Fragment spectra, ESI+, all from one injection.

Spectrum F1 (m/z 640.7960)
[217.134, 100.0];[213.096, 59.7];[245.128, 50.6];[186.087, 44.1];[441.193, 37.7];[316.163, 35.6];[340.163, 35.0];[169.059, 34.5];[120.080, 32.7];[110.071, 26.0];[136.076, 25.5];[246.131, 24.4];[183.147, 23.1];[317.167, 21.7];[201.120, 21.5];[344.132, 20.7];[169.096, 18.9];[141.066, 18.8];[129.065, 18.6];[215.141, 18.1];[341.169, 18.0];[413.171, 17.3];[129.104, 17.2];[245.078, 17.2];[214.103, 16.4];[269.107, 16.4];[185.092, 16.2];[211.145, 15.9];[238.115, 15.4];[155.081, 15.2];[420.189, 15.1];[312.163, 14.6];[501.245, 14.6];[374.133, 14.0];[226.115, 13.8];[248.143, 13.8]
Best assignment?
Small ions: 169.059 C7H9N2O3+, 136.076 C8H10NO+, 129.065 C5H9N2O2+, 120.080 C8H10N+. Commonly read as 136.076 (tyrosine immonium), 120.080 (phenylalanine immonium), though other structures fit. Formula: undetermined. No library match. RT 1.9 min.

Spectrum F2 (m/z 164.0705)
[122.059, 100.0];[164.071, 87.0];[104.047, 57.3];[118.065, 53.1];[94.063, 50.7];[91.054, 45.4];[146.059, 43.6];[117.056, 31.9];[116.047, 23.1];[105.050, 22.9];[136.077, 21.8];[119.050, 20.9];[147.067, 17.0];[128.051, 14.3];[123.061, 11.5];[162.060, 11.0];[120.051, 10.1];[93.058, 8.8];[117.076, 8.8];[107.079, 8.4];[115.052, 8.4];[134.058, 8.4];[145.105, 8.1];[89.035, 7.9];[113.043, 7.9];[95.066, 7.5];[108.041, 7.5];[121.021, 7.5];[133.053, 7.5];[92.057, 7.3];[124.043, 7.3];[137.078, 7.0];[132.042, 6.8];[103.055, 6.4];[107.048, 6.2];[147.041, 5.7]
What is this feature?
Composition C9H10NO2+; not identified further. Another ion of the same compound would help confirm this. RT 2.0 min.

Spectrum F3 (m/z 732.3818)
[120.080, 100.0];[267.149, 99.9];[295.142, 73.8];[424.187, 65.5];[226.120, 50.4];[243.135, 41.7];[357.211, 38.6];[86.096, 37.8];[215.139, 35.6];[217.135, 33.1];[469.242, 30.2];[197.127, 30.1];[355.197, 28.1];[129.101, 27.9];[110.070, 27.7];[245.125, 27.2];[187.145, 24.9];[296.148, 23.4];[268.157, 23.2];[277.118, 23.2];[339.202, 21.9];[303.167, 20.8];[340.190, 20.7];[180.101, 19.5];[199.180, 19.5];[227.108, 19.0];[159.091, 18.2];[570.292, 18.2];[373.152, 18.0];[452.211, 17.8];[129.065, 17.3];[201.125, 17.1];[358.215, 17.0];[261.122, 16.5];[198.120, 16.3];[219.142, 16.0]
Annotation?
Small ions: 159.091 C10H11N2+, 129.065 C5H9N2O2+, 120.080 C8H10N+, 86.096 C5H12N+. Commonly read as 159.091 (tryptophan immonium), 120.080 (phenylalanine immonium), 86.096 (leucine or isoleucine immonium), though other structures fit. Formula: undetermined. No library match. RT 2.1 min.

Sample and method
Organism: Mus musculus
Acquired on: impact
Genotype: ApoE knockout
Material: feces
Data set: ApoE-Knockout Mice Hypoxia Antibiotics
Tags: Fecal, Mouse, Hypoxia
